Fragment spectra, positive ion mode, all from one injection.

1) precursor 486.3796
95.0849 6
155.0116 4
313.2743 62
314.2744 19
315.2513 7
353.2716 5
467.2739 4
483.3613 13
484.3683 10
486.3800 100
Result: By mass alone: 95.0849 C7H11+. Formula: undetermined. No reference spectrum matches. Retention time: 465 s.

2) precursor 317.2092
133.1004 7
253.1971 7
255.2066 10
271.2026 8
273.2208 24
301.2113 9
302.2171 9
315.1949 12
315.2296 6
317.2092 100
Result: Best ion formula, uncertain: C20H29O3+. A better scan would help confirm this. Retention time: 467 s.

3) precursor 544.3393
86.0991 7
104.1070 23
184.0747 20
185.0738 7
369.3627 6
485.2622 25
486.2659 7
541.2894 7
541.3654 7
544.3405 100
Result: Best ion formula, uncertain: C28H51NO7P+. Retention time: 464 s.

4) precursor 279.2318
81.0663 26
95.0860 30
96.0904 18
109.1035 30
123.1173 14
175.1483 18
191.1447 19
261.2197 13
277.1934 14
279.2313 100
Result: The ion is C18H31O2+. Retention time: 454 s.

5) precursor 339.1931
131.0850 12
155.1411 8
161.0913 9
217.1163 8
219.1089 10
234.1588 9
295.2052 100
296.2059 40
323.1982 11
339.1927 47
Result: Best ion formula, uncertain: C20H28NaO3+. A better scan would help confirm this. Retention time: 463 s.

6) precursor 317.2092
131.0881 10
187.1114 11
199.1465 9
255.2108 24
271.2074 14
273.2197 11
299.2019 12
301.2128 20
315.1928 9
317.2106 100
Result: Best ion formula, uncertain: C20H29O3+. A better scan would help confirm this. Retention time: 465 s.

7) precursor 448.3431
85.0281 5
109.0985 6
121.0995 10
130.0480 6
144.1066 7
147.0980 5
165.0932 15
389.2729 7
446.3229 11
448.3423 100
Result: Best ion formula, uncertain: C27H46NO4+. A better scan would help confirm this. Retention time: 462 s.

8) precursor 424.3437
85.0285 24 C4H5O2+
86.0313 2
95.0870 1
97.0989 1
137.0921 1
157.0513 1
161.0898 1
283.1963 1
422.3241 3
424.3418 100 C25H46NO4+ precursor
Result: The ion is C25H46NO4+. A better scan would help confirm this. (p = 0.96). Retention time: 458 s.

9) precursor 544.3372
104.1065 22 C5H14NO+
109.1010 26 C8H13+
129.0734 11
184.0741 80
317.1621 12
367.3411 13
485.2626 49 C23H43NaO7P+ loss of C3H9N
541.3165 14
542.4116 11
544.3412 100 C26H52NNaO7P+ precursor
Result: Best ion formula, uncertain: C26H52NNaO7P+. (p = 0.65). Retention time: 468 s.

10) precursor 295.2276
99.0832 18
109.1020 10 C8H13+
135.1181 10
151.1120 14 C10H15O+
179.1463 22
180.1553 11
259.2080 10
277.2173 100 C18H29O2+ loss of H2O
278.2167 15
295.2289 26 C18H31O3+ precursor
Result: C18H31O3+; most likely C18H30O3 as [M+H]+. No structure assigned. (p = 0.90). Retention time: 470 s.

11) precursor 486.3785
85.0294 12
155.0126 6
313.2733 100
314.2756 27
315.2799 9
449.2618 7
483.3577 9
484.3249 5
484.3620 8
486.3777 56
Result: By mass alone: 85.0294 C4H5O2+. Tentative formulas, best first: C27H52NO6+ (score 0.47, explains 50%). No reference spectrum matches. Retention time: 467 s.

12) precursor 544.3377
104.1070 17 C5H14NO+
125.0002 11
149.1337 7
184.0735 40
369.3510 10
485.2672 23
486.2652 16
529.3359 6
542.3190 11
544.3360 100 C26H52NNaO7P+ precursor
Result: Best ion formula, uncertain: C26H52NNaO7P+. Class: Glycerophospholipids. (p = 0.65). Retention time: 463 s.

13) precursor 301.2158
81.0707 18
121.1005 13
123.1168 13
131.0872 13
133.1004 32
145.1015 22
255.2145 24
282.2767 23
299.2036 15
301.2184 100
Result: By mass alone: 145.1015 C11H13+, 133.1004 C10H13+, 123.1168 C9H15+, 121.1005 C9H13+, 81.0707 C6H9+. Formula: undetermined. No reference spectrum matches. Retention time: 469 s.

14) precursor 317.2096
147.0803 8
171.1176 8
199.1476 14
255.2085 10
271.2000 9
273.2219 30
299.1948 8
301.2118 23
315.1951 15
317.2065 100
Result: Formula: undetermined. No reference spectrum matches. Retention time: 466 s.

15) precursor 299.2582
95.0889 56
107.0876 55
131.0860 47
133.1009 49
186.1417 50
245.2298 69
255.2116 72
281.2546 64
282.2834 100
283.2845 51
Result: Best ion formula, uncertain: C18H35O3+. Much of the strong signal is not assigned to this ion. Retention time: 462 s.

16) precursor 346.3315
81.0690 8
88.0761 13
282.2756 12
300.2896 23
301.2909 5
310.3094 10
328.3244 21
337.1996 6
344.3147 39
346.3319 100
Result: The ion is C20H44NO3+. Retention time: 457 s.

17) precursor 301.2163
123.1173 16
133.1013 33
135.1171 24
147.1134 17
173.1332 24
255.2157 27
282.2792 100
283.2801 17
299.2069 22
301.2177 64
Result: Best ion formula, uncertain: C20H29O2+. Retention time: 458 s.

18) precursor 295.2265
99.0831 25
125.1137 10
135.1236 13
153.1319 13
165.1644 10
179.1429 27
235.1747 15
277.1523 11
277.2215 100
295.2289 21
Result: The ion is C18H31O3+. Much of the strong signal is not assigned to this ion. Retention time: 465 s.

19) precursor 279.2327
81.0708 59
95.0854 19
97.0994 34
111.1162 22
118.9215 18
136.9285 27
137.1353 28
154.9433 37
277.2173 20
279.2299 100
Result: By mass alone: 111.1162 C8H15+, 95.0854 C7H11+, 81.0708 C6H9+. Formula: undetermined. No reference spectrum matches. Retention time: 461 s.

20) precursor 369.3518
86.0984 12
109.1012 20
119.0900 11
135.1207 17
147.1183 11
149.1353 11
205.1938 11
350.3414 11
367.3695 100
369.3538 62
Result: By mass alone: 109.1012 C8H13+. Formula: undetermined. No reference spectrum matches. Retention time: 467 s.

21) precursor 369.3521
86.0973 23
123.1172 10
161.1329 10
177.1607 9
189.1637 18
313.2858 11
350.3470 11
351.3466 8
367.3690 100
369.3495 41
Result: By mass alone: 161.1329 C12H17+, 123.1172 C9H15+, 86.0973 C5H12N+. Formula: undetermined. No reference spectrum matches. Retention time: 466 s.

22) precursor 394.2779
81.0702 74 C6H9+
95.0858 47 C7H11+
109.1029 40
121.1016 68 C9H13+
122.0273 100 C3H8NO2S+
123.1150 33
137.1320 45 C10H17+
149.1326 63 C11H17+
189.1620 37
191.1783 46
Result: C23H40NO2S+; most likely C23H39NO2S as [M+H]+. No structure assigned. Class: Prenol lipids. (p = 0.79). Retention time: 458 s.
Possible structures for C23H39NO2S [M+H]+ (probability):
- S-geranylgeranyl-cysteine, CC(C)=CCCC(C)=CCCC(C)=CCCC(C)=CCSCC(N)C(=O)O 0.38
- CC(C)=CCCC(C)=CCCC(C)=CCCC(C)=CCNC(CS)C(=O)O 0.03
- something else 0.59

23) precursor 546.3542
104.1069 18 C5H14NO+
116.0710 5 C5H10NO2+
125.0000 6 C2H6O4P+
184.0738 81 C5H15NO4P+
185.0774 5
528.3455 5 C28H51NO6P+ loss of H2O
529.3495 5
543.3773 5
544.3389 35
546.3546 100 C28H53NO7P+ precursor
Result: Tentatively the lipid LPC 20:3 (C28H52NO7P, [M+H]+). (p = 0.69). Retention time: 456 s.

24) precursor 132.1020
86.0962 100 C5H12N+ loss of CH2O2
87.0976 6
113.9640 5
132.1008 82 C6H14NO2+ precursor
Result: [M+H]+ of C6H13NO2; a weak lead is Leucine, CC(C)CC(N)C(=O)O or something close to it. Class: Carboxylic acids and derivatives. (p = 0.61). Retention time: 456 s.
Possible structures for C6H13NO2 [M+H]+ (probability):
- Leucine, CC(C)CC(N)C(=O)O 0.61
- Isoleucine, CCC(C)C(N)C(=O)O 0.07
- something else 0.32

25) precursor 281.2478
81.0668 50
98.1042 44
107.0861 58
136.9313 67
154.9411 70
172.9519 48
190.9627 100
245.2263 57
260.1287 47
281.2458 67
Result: Best ion formula, uncertain: C18H33O2+. Much of the strong signal is not assigned to this ion. Retention time: 460 s.

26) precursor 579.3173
141.0185 32 C6H5O4+
203.1788 18 C15H23+
311.2377 52 C22H31O+
367.3382 37 C27H43+
368.3421 20 C27H44+•
385.3481 100 C27H45O+
386.3519 25
401.3433 19 C27H45O2+
403.2834 51 C25H39O4+
579.3136 41 C31H47O10+ precursor
Result: Best ion formula, uncertain: C31H47O10+. (p = 0.82). Retention time: 469 s.

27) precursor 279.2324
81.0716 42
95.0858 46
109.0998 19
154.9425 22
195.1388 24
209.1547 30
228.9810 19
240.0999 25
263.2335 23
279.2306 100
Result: Best ion formula, uncertain: C18H31O2+. Much of the strong signal is not assigned to this ion. Retention time: 458 s.

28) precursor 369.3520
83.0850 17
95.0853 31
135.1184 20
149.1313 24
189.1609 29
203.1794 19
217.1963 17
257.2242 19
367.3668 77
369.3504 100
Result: The ion is C27H45+. Retention time: 463 s.

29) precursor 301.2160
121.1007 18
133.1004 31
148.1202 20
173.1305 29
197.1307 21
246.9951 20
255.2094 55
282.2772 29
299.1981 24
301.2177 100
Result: The ion is C20H29O2+. Retention time: 468 s.

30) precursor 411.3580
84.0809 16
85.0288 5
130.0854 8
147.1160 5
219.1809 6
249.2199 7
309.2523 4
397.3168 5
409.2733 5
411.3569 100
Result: Tentatively the lipid FA 18:1 amide of lysine (C24H46N2O3, [M+H]+). Retention time: 454 s.

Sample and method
Organism or sample type: Mus musculus
Mass spectrometer: maXis
Preparation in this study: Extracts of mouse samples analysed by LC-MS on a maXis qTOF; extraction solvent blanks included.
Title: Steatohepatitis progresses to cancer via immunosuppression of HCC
